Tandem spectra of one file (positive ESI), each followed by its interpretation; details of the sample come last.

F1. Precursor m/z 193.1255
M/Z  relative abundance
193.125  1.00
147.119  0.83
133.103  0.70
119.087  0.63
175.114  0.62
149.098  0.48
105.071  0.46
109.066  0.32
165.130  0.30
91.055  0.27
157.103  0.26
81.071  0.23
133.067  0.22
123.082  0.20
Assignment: Best ion formula, uncertain: C9H21O2S+. The call may need more than this one scan. Elutes at 8.6 min.

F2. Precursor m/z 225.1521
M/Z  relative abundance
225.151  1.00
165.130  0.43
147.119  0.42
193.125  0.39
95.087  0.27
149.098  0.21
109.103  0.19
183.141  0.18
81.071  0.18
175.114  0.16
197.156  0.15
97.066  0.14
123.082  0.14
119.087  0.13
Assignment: Mass differences fit CO to 197.156, CH4O to 193.125, C2H2O to 183.141, C2H4O2 to 165.130. Formula: undetermined. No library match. Elutes at 8.6 min.

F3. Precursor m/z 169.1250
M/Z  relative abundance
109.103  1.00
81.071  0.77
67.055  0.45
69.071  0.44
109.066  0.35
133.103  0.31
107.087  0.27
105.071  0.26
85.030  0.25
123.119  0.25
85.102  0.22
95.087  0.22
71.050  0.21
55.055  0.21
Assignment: Mass differences fit 2 H2O to 133.103, CH2O2 to 123.119, C2H4O2 to 109.103. Formula: undetermined. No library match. Elutes at 8.6 min.

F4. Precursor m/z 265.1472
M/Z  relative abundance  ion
265.146  1.00  precursor
233.121  0.86  C11H21O3S+ (loss of CH4O)
205.125  0.61  C10H21O2S+ (loss of C2H4O2)
149.062  0.52  C6H13O2S+
187.115  0.21  C10H19OS+ (loss of C2H6O3)
125.062  0.20
215.110  0.19  C11H19O2S+ (loss of CH6O2)
81.071  0.15
191.110  0.12  C9H19O2S+ (loss of C3H6O2)
219.141  0.12  C11H23O2S+ (loss of CH2O2)
159.119  0.12  C9H19S+
247.136  0.12  C12H23O3S+ (loss of H2O)
145.103  0.11  C8H17S+
205.090  0.09
Assignment: Best ion formula, uncertain: C12H25O4S+. Elutes at 8.7 min.

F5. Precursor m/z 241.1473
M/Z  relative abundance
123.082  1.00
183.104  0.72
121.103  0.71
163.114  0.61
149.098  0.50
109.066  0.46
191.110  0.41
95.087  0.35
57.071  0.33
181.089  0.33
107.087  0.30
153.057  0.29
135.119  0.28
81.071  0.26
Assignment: Formula: undetermined. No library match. Elutes at 8.7 min.

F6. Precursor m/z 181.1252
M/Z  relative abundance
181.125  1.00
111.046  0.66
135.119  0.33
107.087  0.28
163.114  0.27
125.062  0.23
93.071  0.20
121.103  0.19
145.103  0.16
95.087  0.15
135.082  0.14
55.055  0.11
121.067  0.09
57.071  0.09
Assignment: Mass differences fit H2O to 163.114, CH2O2 to 135.119, C4H8 to 125.062, C2H4O2 to 121.103. Formula: undetermined. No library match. Elutes at 8.7 min.

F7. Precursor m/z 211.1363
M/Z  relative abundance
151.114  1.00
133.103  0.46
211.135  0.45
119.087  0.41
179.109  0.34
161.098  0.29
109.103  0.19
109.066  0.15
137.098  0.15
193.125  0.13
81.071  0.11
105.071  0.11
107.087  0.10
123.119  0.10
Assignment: Mass differences fit H2O to 193.125, CH4O to 179.109, C2H4O2 to 151.114. Formula: undetermined. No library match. Elutes at 8.7 min.

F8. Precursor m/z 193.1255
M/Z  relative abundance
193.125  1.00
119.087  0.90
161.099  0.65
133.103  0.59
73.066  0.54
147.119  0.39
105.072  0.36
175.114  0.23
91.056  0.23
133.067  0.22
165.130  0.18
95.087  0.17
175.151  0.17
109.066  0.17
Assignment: Best ion formula, uncertain: C9H21O2S+. The call may need more than this one scan. Elutes at 8.7 min.

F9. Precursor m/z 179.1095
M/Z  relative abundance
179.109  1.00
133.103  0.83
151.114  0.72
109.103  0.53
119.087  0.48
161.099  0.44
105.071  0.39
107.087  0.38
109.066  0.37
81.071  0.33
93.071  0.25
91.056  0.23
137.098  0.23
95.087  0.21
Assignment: Mass differences fit H2O to 161.099, CO to 151.114, CH2O2 to 133.103, C2H4O2 to 119.087. Formula: undetermined. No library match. Elutes at 8.7 min.

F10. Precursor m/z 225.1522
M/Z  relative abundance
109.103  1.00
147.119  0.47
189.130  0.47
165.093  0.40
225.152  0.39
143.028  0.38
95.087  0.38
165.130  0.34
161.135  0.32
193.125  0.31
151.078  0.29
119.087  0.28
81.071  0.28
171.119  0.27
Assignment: Mass differences fit CH4O to 193.125, 2 H2O to 189.130, C2H4O2 to 165.130, CH2O2 + H2O to 161.135. Formula: undetermined. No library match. Elutes at 8.7 min.

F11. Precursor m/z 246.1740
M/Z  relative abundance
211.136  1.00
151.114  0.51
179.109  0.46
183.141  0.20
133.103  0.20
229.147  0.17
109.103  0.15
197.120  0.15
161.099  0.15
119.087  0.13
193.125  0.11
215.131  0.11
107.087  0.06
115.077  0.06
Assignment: Mass differences fit NH3 to 229.147, CH5N to 215.131, H2O + NH3 to 211.136. Formula: undetermined. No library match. Elutes at 8.7 min.

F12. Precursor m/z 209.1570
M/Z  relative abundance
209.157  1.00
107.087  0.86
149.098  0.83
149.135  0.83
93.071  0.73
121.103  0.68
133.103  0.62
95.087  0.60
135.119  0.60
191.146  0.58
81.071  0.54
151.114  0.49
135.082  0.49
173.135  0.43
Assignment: Mass differences fit H2O to 191.146, 2 H2O to 173.135, C2H4O2 to 149.135. Formula: undetermined. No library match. Elutes at 8.8 min.

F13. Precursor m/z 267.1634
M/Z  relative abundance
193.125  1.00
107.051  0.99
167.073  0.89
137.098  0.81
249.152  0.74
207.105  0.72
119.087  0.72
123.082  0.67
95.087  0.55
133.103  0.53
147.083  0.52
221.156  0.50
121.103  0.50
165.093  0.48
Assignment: Mass differences fit H2O to 249.152. Formula: undetermined. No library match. Elutes at 8.8 min.

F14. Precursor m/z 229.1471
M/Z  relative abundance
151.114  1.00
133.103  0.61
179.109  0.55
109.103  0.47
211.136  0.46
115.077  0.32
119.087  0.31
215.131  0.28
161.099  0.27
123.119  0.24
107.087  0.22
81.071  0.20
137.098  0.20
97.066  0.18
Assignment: Mass differences fit H2O to 211.136. Formula: undetermined. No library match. Elutes at 8.8 min.

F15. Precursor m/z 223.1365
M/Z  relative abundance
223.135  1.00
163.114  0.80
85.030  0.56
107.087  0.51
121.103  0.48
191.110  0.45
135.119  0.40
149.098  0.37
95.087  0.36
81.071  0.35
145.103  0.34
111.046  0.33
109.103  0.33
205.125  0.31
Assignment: Mass differences fit H2O to 205.125, CH4O to 191.110, C2H4O2 to 163.114. Formula: undetermined. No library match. Elutes at 8.8 min.

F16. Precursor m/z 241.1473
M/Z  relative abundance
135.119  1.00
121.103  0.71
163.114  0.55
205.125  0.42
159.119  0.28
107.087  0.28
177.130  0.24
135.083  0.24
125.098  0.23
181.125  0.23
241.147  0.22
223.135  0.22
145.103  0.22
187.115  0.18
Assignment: Mass differences fit 2 H2O to 205.125, 3 H2O to 187.115, C2H4O2 to 181.125, CH2O2 + H2O to 177.130. Formula: undetermined. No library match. Elutes at 8.8 min.

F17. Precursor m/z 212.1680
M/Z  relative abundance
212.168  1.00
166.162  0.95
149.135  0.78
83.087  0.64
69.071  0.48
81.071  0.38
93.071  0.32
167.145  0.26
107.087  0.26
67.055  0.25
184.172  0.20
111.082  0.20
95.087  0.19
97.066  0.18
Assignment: Mass differences fit CO to 184.172, CH3NO to 167.145, CH2O2 to 166.162. Formula: undetermined. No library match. Elutes at 8.8 min.

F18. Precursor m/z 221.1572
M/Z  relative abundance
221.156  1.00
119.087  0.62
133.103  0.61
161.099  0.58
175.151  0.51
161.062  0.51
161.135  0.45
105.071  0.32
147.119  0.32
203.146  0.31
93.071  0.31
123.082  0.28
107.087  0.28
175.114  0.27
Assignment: Mass differences fit H2O to 203.146, CH2O2 to 175.151, C2H6O to 175.114, C2H4O2 to 161.135. Formula: undetermined. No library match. Elutes at 8.8 min.

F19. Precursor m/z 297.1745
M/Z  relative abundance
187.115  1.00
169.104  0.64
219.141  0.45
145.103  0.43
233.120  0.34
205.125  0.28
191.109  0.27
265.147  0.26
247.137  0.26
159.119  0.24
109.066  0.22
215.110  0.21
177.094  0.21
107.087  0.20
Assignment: Mass differences fit CH4O to 265.147. Formula: undetermined. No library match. Elutes at 8.8 min.

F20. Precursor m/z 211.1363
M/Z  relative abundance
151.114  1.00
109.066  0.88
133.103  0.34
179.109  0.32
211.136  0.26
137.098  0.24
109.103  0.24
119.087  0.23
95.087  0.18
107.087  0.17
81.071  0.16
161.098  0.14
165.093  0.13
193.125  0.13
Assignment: Mass differences fit H2O to 193.125, CH4O to 179.109, C2H6O to 165.093, C2H4O2 to 151.114. Formula: undetermined. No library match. Elutes at 8.8 min.

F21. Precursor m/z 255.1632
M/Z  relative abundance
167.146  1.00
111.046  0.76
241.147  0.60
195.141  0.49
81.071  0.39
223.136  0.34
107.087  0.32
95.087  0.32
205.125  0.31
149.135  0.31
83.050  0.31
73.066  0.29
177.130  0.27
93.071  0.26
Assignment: Mass differences fit CH4O to 223.136, C2H4O2 to 195.141. Formula: undetermined. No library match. Elutes at 8.8 min.

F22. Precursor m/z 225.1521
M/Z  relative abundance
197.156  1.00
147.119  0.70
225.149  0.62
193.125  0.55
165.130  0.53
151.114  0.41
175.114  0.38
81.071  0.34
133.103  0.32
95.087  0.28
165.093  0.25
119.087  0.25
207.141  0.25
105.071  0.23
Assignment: Mass differences fit H2O to 207.141, CO to 197.156, CH4O to 193.125, C2H4O2 to 165.130. Formula: undetermined. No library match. Elutes at 8.9 min.

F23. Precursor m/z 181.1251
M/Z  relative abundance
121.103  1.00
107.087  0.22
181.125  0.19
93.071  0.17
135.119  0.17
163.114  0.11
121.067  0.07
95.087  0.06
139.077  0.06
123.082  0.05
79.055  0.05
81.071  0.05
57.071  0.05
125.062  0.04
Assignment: Mass differences fit H2O to 163.114, CH2O2 to 135.119, C2H4O2 to 121.103. Formula: undetermined. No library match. Elutes at 8.9 min.

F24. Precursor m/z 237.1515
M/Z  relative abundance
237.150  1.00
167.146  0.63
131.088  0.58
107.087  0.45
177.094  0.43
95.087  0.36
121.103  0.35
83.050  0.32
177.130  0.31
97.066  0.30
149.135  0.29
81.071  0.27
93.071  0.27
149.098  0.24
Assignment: Mass differences fit C2H4O2 to 177.130. Formula: undetermined. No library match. Elutes at 8.9 min.

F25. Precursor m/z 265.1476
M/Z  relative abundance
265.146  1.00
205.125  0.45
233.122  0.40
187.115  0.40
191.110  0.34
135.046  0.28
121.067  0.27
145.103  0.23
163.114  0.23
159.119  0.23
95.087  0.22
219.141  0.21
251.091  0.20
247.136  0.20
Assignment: Mass differences fit CH4O to 233.122, CH2O2 to 219.141, C2H4O2 to 205.125. Formula: undetermined. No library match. Elutes at 8.9 min.

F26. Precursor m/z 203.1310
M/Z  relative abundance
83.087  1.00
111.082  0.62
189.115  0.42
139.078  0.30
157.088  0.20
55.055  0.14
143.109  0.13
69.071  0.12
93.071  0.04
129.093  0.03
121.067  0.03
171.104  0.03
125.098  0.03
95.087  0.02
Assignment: Mass differences fit C2H6O to 157.088, C2H4O2 to 143.109. Formula: undetermined. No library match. Elutes at 9.0 min.

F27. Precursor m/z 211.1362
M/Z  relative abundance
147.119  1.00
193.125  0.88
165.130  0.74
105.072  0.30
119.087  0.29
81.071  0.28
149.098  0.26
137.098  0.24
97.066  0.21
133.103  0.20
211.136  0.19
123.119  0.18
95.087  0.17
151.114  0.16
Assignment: Mass differences fit H2O to 193.125, CH2O2 to 165.130, C2H4O2 to 151.114, CH2O2 + H2O to 147.119. Formula: undetermined. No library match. Elutes at 9.0 min.

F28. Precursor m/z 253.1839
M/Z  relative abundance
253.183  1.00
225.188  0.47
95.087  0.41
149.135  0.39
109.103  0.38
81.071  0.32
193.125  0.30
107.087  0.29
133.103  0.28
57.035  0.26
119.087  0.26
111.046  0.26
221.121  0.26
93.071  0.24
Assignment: Mass differences fit CO to 225.188. Formula: undetermined. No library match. Elutes at 9.0 min.

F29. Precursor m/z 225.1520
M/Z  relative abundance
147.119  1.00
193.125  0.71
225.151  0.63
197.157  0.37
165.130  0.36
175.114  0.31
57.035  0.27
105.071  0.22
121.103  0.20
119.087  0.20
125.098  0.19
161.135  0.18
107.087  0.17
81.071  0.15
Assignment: Mass differences fit CO to 197.157, CH4O to 193.125, C2H4O2 to 165.130, CH2O2 + H2O to 161.135. Formula: undetermined. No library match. Elutes at 9.0 min.

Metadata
Source given for the study: environmental samples
Method: laboratory 16
Material: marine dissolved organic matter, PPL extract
Extract: PPL solid-phase extraction
Project: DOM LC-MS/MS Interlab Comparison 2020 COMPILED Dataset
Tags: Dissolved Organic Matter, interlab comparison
